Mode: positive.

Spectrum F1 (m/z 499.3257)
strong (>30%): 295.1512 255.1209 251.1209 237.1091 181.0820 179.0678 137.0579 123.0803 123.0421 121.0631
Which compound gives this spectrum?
Ion C27H47O8+, likely [M+H]+ of C27H46O8; structure open. Another ion of the same compound would help confirm this. tR 6.3 min.
Assigned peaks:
- 295.1512 C16H23O5+
- 255.1209 C13H19O5+
- 237.1091 C13H17O4+
- 137.0579 C8H9O2+
- 123.0803 C8H11O+
- 121.0631 C8H9O+

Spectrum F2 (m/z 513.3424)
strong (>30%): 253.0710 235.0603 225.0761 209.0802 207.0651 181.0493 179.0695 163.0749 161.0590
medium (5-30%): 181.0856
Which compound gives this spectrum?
Ion C28H49O8+, likely [M+H]+ of C28H48O8; structure open. tR 6.4 min.
Assigned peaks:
- 253.0710 C12H13O6+
- 235.0603 C12H11O5+
- 225.0761 C11H13O5+
- 209.0802 C11H13O4+
- 207.0651 C11H11O4+
- 181.0856 C10H13O3+
- 181.0493 C9H9O4+
- 179.0695 C10H11O3+
- 163.0749 C10H11O2+
- 161.0590 C10H9O2+

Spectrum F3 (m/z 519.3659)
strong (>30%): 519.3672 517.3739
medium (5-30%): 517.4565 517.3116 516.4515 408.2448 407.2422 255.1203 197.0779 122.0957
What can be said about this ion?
Small ions: 122.0957 C8H12N+. No confident formula. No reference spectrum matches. tR 7.2 min.

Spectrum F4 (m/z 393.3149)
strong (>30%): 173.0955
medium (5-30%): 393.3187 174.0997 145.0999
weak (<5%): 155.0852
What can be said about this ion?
Tentative composition C28H41O+. tR 7.3 min.
Assigned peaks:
- 173.0955 C12H13O+
- 155.0852 C12H11+
- 145.0999 C11H13+

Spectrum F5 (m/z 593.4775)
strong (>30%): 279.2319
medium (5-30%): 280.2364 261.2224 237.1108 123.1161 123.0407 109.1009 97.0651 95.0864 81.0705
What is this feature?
Tentative composition C36H65O6+. tR 6.5 min.
Assigned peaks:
- 279.2319 C18H31O2+
- 237.1108 C13H17O4+
- 123.1161 C9H15+
- 109.1009 C8H13+
- 97.0651 C6H9O+
- 95.0864 C7H11+
- 81.0705 C6H9+

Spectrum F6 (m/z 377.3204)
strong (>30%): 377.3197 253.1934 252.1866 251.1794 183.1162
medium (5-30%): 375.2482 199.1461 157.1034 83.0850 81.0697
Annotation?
Tentative composition C28H41+. tR 7.3 min.
Assigned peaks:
- 377.3197 C28H41+ (precursor)
- 253.1934 C19H25+
- 251.1794 C19H23+
- 199.1461 C15H19+
- 183.1162 C14H15+
- 83.0850 C6H11+
- 81.0697 C6H9+
Ranked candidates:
- 8% CC(C)C(C)C=CC(C)C1CC=C2C3=C(CCC21C)C1(C)CCC(O)CC1=CC3 as [M+H-H2O]+
- 7% CC(C)C(C)C=CC(C)C1CCC2C3=CC=C4C=CCCC4(C)C3=CCC21C as [M+H]+
- 85% other

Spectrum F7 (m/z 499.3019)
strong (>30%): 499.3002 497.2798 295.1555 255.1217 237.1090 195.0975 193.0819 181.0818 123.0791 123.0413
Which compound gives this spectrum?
Ion C28H44NaO6+, likely [M+Na]+ of C28H44O6; structure open. Another ion of the same compound would help confirm this. tR 6.4 min.
Assigned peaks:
- 499.3002 C28H44NaO6+ (precursor)
- 255.1217 C13H19O5+
- 237.1090 C11H18NaO4+
- 195.0975 C9H16NaO3+
- 193.0819 C9H14NaO3+
- 181.0818 C8H14NaO3+
- 123.0791 C8H11O+

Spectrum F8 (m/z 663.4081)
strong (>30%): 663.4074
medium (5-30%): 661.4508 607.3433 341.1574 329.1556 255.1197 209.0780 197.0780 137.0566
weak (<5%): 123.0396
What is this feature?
Ion C35H60NaO10+, likely [M+Na]+ of C35H60O10; structure open. A better scan would help confirm this. tR 6.8 min.
Assigned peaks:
- 663.4074 C35H60NaO10+ (precursor)
- 607.3433 C31H52NaO10+ loss of C4H8
- 209.0780 C9H14NaO4+
- 197.0780 C8H14NaO4+
- 137.0566 C6H10NaO2+

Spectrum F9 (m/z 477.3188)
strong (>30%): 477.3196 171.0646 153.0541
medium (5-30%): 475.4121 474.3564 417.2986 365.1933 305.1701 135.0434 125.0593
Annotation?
Ion C26H46NaO6+, likely [M+Na]+ of C26H46O6; structure open. tR 6.7 min.
Assigned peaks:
- 477.3196 C26H46NaO6+ (precursor)
- 365.1933 C18H30NaO6+
- 305.1701 C16H26NaO4+
- 171.0646 C8H11O4+
- 153.0541 C8H9O3+
- 135.0434 C8H7O2+
- 125.0593 C7H9O2+
Ranked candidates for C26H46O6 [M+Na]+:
- 6% CCCCC(CC)COC(=O)C1CCC(OC(C)=O)CC1C(=O)OCC(CC)CCCC (in silico)
- 4% CCCCC(CC)COC(=O)C1CC(OC(C)=O)CC(C(=O)OCC(CC)CCCC)C1 (in silico)
- 90% other

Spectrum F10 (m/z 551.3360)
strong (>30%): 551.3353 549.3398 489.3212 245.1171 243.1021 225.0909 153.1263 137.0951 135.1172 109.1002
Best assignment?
Ion C34H47O6+, likely [M+H]+ of C34H46O6; structure open. tR 6.2 min.
Assigned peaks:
- 551.3353 C34H47O6+ (precursor)
- 245.1171 C15H17O3+
- 243.1021 C15H15O3+
- 225.0909 C15H13O2+
- 153.1263 C10H17O+
- 137.0951 C9H13O+
- 135.1172 C10H15+
- 109.1002 C8H13+

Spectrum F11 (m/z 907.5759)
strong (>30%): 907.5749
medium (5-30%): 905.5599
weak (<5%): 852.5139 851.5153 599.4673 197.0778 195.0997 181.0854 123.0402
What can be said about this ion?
Tentative composition C48H84NaO14+. A better scan would help confirm this. tR 7.4 min.

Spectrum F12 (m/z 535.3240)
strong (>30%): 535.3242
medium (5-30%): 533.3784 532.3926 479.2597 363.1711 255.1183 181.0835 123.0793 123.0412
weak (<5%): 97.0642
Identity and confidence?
Tentative composition C28H48NaO8+. A better scan would help confirm this. tR 6.4 min.
Assigned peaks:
- 535.3242 C28H48NaO8+ (precursor)
- 479.2597 C24H40NaO8+ loss of C4H8
- 255.1183 C11H20NaO5+
- 181.0835 C8H14NaO3+
- 123.0793 C8H11O+
- 97.0642 C6H9O+

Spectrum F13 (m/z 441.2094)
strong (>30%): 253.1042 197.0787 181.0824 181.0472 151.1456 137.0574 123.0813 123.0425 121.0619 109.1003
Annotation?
Ion C20H34NaO9+, likely [M+Na]+ of C20H34O9; structure open. A better scan would help confirm this. tR 6.2 min.
Assigned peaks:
- 181.0824 C8H14NaO3+
- 181.0472 C7H10NaO4+
- 137.0574 C6H10NaO2+
- 121.0619 C6H10NaO+
- 109.1003 C8H13+

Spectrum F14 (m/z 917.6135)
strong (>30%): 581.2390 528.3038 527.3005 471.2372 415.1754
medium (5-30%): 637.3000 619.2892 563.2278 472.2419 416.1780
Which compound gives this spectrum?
[M+H]+ of C56H84O10; best candidate, uncertain: CC(C)(C)c1cc(CCC(=O)OCC(CO)(COC(=O)CCc2cc(C(C)(C)C)c(O)c(C(C)(C)C)c2)COC(=O)CCc2cc(C(C)(C)C)c(O)c(C(C)(C)C)c2)cc(C(C)(C)C)c1O. A better scan would help confirm this. tR 7.0 min.
Assigned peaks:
- 637.3000 C36H45O10+
- 619.2892 C36H43O9+
- 581.2390 C32H37O10+
- 563.2278 C32H35O9+
- 527.3005 C31H43O7+
- 471.2372 C27H35O7+
- 415.1754 C23H27O7+
Ranked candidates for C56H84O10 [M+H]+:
- 68% CC(C)(C)c1cc(CCC(=O)OCC(CO)(COC(=O)CCc2cc(C(C)(C)C)c(O)c(C(C)(C)C)c2)COC(=O)CCc2cc(C(C)(C)C)c(O)c(C(C)(C)C)c2)cc(C(C)(C)C)c1O
- 32% other

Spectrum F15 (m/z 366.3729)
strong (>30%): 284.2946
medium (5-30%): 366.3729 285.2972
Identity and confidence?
Ion C24H48NO+, likely [M+H]+ of C24H47NO; structure open. A better scan would help confirm this. tR 7.1 min.
Assigned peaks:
- 366.3729 C24H48NO+ (precursor)
- 284.2946 C18H38NO+ loss of C6H10
Ranked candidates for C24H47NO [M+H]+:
- 33% N-cyclohexyloctadecanamide, CCCCCCCCCCCCCCCCCC(=O)NC1CCCCC1
- 67% other

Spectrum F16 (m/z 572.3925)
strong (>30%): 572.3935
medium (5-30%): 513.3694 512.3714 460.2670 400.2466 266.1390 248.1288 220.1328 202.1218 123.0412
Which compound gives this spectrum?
Precursor loses C2H4O2 to 512.3714. No confident formula. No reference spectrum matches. tR 6.8 min.

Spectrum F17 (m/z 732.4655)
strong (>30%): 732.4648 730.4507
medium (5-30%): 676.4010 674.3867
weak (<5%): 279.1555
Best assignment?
Tentative formulas, best first: C39H67NNaO10+ (100% of fragment height); C41H66NO10+ (92% of fragment height). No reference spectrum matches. tR 6.7 min.

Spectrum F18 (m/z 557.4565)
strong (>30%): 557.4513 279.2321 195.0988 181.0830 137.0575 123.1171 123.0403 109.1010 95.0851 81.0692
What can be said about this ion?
Tentative composition C36H61O4+. tR 7.1 min.
Assigned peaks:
- 557.4513 C36H61O4+ (precursor)
- 279.2321 C18H31O2+
- 123.1171 C9H15+
- 109.1010 C8H13+
- 95.0851 C7H11+
- 81.0692 C6H9+

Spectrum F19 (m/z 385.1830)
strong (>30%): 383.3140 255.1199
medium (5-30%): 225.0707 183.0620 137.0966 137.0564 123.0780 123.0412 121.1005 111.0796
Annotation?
Tentative composition C19H29O8+. A better scan would help confirm this. Much of the strong signal is not assigned to this ion. tR 6.4 min.

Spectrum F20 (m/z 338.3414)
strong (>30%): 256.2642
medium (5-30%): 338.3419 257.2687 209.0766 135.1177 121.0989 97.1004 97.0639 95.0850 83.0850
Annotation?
Ion C22H44NO+, likely [M+H]+ of C22H43NO; structure open. Likely class: Fatty Acyls. tR 6.7 min.
Assigned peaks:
- 338.3419 C22H44NO+ (precursor)
- 256.2642 C16H34NO+ loss of C6H10
- 97.1004 C7H13+
- 97.0639 C6H9O+
- 95.0850 C7H11+
- 83.0850 C6H11+
Ranked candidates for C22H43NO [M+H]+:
- 41% N-cyclohexylhexadecanamide, CCCCCCCCCCCCCCCC(=O)NC1CCCCC1
- 59% other

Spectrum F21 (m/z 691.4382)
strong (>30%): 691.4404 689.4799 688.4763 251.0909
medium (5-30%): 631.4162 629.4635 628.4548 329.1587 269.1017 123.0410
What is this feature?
Ion C37H64NaO10+, likely [M+Na]+ of C37H64O10; structure open. tR 7.1 min.
Assigned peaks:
- 691.4404 C37H64NaO10+ (precursor)
- 631.4162 C35H60NaO8+ loss of C2H4O2
- 329.1587 C16H25O7+
- 269.1017 C13H17O6+
- 251.0909 C13H15O5+

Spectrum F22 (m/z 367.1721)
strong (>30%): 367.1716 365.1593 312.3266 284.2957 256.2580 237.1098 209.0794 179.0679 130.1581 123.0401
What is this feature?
Ion C17H28NaO7+, likely [M+Na]+ of C17H28O7; structure open. A better scan would help confirm this. tR 7.6 min.
Assigned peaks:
- 367.1716 C17H28NaO7+ (precursor)
- 209.0794 C11H13O4+
- 179.0679 C8H12NaO3+

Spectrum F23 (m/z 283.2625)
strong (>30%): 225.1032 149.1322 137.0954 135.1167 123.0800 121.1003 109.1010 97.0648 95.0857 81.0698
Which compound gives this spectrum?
Ion C18H35O2+, likely [M+H]+ of C18H34O2; structure open. tR 6.3 min.
Assigned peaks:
- 149.1322 C11H17+
- 137.0954 C9H13O+
- 135.1167 C10H15+
- 123.0800 C8H11O+
- 121.1003 C9H13+
- 109.1010 C8H13+
- 97.0648 C6H9O+
- 95.0857 C7H11+
- 81.0698 C6H9+

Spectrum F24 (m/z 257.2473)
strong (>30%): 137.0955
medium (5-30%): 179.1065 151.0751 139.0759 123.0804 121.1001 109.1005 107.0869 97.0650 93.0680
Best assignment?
Ion C16H33O2+, likely [M+H]+ of C16H32O2; structure open. tR 6.3 min.

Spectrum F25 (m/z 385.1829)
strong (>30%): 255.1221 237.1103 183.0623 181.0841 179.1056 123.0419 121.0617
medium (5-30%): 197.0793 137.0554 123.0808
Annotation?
Small ions: 123.0808 C8H11O+. No confident formula. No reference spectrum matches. tR 7.1 min.

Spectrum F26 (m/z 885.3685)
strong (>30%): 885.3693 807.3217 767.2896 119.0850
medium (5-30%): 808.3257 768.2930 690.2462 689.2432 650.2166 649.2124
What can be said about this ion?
[M+H]+ of C53H58O8P2; best candidate, uncertain: CC(C)(c1ccccc1)c1ccc(OP2(=O)OCC3(CO2)COP(=O)(Oc2ccc(C(C)(C)c4ccccc4)cc2C(C)(C)c2ccccc2)OC3)c(C(C)(C)c2ccccc2)c1. tR 6.6 min.
Assigned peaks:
- 885.3693 C53H59O8P2+ (precursor)
- 807.3217 C47H53O8P2+ loss of C6H6
- 119.0850 C9H11+
Ranked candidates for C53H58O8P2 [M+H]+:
- 55% CC(C)(c1ccccc1)c1ccc(OP2(=O)OCC3(CO2)COP(=O)(Oc2ccc(C(C)(C)c4ccccc4)cc2C(C)(C)c2ccccc2)OC3)c(C(C)(C)c2ccccc2)c1
- 45% other

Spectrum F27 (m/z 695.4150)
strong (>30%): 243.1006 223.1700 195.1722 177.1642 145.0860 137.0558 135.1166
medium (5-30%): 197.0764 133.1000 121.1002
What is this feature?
Tentative composition C41H59O9+. A better scan would help confirm this. tR 6.2 min.
Assigned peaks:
- 243.1006 C15H15O3+
- 223.1700 C14H23O2+
- 195.1722 C13H23O+
- 177.1642 C13H21+
- 145.0860 C7H13O3+
- 135.1166 C10H15+
- 133.1000 C10H13+
- 121.1002 C9H13+

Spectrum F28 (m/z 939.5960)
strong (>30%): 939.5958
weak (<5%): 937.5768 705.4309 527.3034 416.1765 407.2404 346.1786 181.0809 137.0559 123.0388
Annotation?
[M+Na]+ of C56H84O10; best candidate, uncertain: CC(C)(C)c1cc(CCC(=O)OCC(CO)(COC(=O)CCc2cc(C(C)(C)C)c(O)c(C(C)(C)C)c2)COC(=O)CCc2cc(C(C)(C)C)c(O)c(C(C)(C)C)c2)cc(C(C)(C)C)c1O. Another ion of the same compound would help confirm this. tR 7.0 min.
Assigned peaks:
- 939.5958 C56H84NaO10+ (precursor)
- 137.0559 C6H10NaO2+

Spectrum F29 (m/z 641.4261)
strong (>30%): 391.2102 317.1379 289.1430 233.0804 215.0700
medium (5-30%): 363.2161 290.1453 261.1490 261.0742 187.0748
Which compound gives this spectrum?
Tentative composition C35H61O10+. Another ion of the same compound would help confirm this. tR 6.8 min.
Assigned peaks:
- 363.2161 C21H31O5+
- 317.1379 C18H21O5+
- 289.1430 C17H21O4+
- 261.1490 C16H21O3+
- 261.0742 C14H13O5+
- 233.0804 C13H13O4+
- 215.0700 C13H11O3+
- 187.0748 C12H11O2+

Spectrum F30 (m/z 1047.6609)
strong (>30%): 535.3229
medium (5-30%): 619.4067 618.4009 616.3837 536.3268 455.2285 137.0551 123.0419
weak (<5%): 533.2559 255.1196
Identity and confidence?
Tentative composition C56H96NaO16+. Another ion of the same compound would help confirm this. Much of the strong signal is not assigned to this ion. tR 6.4 min.

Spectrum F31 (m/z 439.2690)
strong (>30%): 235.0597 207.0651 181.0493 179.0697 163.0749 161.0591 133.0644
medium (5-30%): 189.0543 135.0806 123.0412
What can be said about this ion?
Ion C24H39O7+, likely [M+H]+ of C24H38O7; structure open. A better scan would help confirm this. tR 6.4 min.
Assigned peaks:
- 235.0597 C12H11O5+
- 207.0651 C11H11O4+
- 189.0543 C11H9O3+
- 181.0493 C9H9O4+
- 179.0697 C10H11O3+
- 163.0749 C10H11O2+
- 161.0591 C10H9O2+
- 135.0806 C9H11O+
- 133.0644 C9H9O+

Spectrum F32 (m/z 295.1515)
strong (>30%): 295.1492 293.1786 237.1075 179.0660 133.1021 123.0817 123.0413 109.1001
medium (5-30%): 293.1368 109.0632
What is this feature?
Tentative formulas, best first: C14H22F3O3+ (82% of fragment height). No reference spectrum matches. tR 6.6 min.

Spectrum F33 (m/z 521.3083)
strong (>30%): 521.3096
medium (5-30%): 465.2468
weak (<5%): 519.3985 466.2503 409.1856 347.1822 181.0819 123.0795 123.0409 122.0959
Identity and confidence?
Ion C27H46NaO8+, likely [M+Na]+ of C27H46O8; structure open. A better scan would help confirm this. tR 6.3 min.
Assigned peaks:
- 521.3096 C27H46NaO8+ (precursor)
- 465.2468 C23H38NaO8+ loss of C4H8
- 347.1822 C18H28NaO5+
- 181.0819 C8H14NaO3+
- 123.0795 C8H11O+

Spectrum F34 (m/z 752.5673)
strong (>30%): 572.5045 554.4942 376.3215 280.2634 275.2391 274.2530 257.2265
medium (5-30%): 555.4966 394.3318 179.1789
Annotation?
Precursor loses C6H12O6 to 572.5045. No confident formula. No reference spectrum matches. tR 7.2 min.

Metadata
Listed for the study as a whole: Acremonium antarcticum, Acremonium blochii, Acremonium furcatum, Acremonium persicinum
Instrument: impact HD
Preparation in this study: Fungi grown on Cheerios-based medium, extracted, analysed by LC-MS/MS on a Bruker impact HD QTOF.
This injection: medium: Cheerios-based medium; method: LC-MS/MS, Bruker impact HD
Dataset: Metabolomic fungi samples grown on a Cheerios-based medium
